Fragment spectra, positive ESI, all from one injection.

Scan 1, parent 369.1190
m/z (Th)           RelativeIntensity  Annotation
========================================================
117.0330           4
135.0436           23                 C8H7O2+
145.0288           17                 C9H5O2+
146.0302           4
163.0390           100                C9H7O3+
164.0423           9
Interpretation: C17H21O9+; most likely C17H20O9 as [M+H]+. No structure assigned. Confidence 0.99. Retention 179 s.
Possible structures for C17H20O9 [M+H]+ (probability): Methyl chlorogenate, COC(=O)C1(O)CC(O)C(O)C(OC(=O)C=Cc2ccc(O)c(O)c2)C1: 0.30 | Methyl-4-O-caffeoylquinate, COC(=O)C1(O)CC(O)C(OC(=O)C=Cc2ccc(O)c(O)c2)C(O)C1: 0.11 | 3-O-caffeoyl-1-methylquinic acid, COC1(C(=O)O)CC(O)C(O)C(OC(=O)C=Cc2ccc(O)c(O)c2)C1: 0.07 | COC1(C(=O)O)CC(O)C(OC(=O)C=Cc2ccc(O)c(O)c2)C(O)C1: 0.03 | COC1(C(=O)O)CCC(OC(=O)C=Cc2ccc(O)c(O)c2)C(O)C1O: 0.03 | not listed: 0.46

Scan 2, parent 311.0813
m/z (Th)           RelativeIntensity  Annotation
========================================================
92.0495            9                  C6H6N+ (piece *c1ccc(N)cc1)
108.0444           36                 C6H6NO+
127.0499           4                  C5H7N2O2+
141.0533           5
154.0611           12                 C6H8N3O2+ (piece *Nc1cc(OC)nc(OC)n1)
155.0685           7
156.0114           35                 C6H6NO2S+ (piece *S(=O)(=O)c1ccc(N)cc1)
156.0768           100                C6H10N3O2+ (piece *Nc1cc(OC)nc(OC)n1)
157.0791           6
173.0583           8
218.0233           8                  C6H8N3O4S+ (piece *S(=O)(=O)Nc1cc(OC)nc(OC)n1)
230.0801           5
245.1036           11                 C12H13N4O2+
311.0815           17                 C12H15N4O4S+ precursor
Interpretation: Likely Sulfadimethoxine, COc1cc(NS(=O)(=O)c2ccc(N)cc2)nc(OC)n1 (C12H14N4O4S, [M+H]+). Confidence 0.79. Retention 261 s.
Possible structures for C12H14N4O4S [M+H]+ (probability): Sulfadimethoxine, COc1cc(NS(=O)(=O)c2ccc(N)cc2)nc(OC)n1: 0.79 | sulphamoprine, COc1cc(OC)nc(NS(=O)(=O)c2ccc(N)cc2)n1: 0.09 | Sulfadoxine, COc1ncnc(NS(=O)(=O)c2ccc(N)cc2)c1OC: 0.05 | not listed: 0.07

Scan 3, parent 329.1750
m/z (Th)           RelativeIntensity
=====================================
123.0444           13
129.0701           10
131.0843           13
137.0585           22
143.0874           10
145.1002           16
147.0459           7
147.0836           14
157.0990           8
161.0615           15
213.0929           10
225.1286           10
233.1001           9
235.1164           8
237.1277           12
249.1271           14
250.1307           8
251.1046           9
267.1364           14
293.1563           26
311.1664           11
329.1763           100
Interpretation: Ion formula C20H25O4+; adduct and structure open. This scan alone may not settle the call. Retention 286 s.

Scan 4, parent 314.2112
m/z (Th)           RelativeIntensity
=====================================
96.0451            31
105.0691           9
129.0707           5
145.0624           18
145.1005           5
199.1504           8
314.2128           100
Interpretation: By mass alone: 145.1005 C11H13+, 129.0707 C10H9+, 105.0691 C8H9+, 96.0451 C5H6NO+. No formula scored well. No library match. Retention 296 s.

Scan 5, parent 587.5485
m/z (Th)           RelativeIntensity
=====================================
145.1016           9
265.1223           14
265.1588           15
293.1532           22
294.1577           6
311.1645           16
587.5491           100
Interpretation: Tentative composition C36H72N2NaO2+. Another ion of the same compound would help confirm this. Retention 558 s.

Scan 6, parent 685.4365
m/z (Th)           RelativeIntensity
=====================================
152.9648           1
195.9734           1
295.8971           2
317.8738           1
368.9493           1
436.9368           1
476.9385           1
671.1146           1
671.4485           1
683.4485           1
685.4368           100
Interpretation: Ion formula C42H63NaO4P+; adduct and structure open. Another ion of the same compound would help confirm this. Retention 707 s.

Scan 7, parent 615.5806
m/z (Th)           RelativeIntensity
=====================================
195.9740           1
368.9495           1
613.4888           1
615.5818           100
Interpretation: Tentative composition C38H76N2NaO2+. This scan alone may not settle the call. Retention 717 s.

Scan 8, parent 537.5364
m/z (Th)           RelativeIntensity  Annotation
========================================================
281.2945           13                 C18H37N2+
282.2798           100                C18H36NO+
283.2840           23
299.3075           22
300.3091           5
537.5370           3                  C34H69N2O2+ precursor
Interpretation: Tentatively N-[2-(hexadecanoylamino)ethyl]hexadecanamide, CCCCCCCCCCCCCCCC(=O)NCCNC(=O)CCCCCCCCCCCCCCC or a related isomer (C34H68N2O2, [M+H]+). Class: Fatty Acyls. This scan alone may not settle the call. Confidence 0.67. Retention 719 s.
Possible structures for C34H68N2O2 [M+H]+ (probability): N-[2-(hexadecanoylamino)ethyl]hexadecanamide, CCCCCCCCCCCCCCCC(=O)NCCNC(=O)CCCCCCCCCCCCCCC: 0.67 | not listed: 0.33

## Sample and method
Species: Coffea arabica
Mass spectrometer: maXis
Latitude and longitude as deposited: 32.87 N, 117.23 W
Caffeine: caffeinated
Extract: ethanol-water (19:1)
Method: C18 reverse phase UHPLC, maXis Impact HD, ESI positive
Material: solid coffee (ground or whole beans)
Study: Sytem wide MS class 2018 Food group 3 coffee
Repository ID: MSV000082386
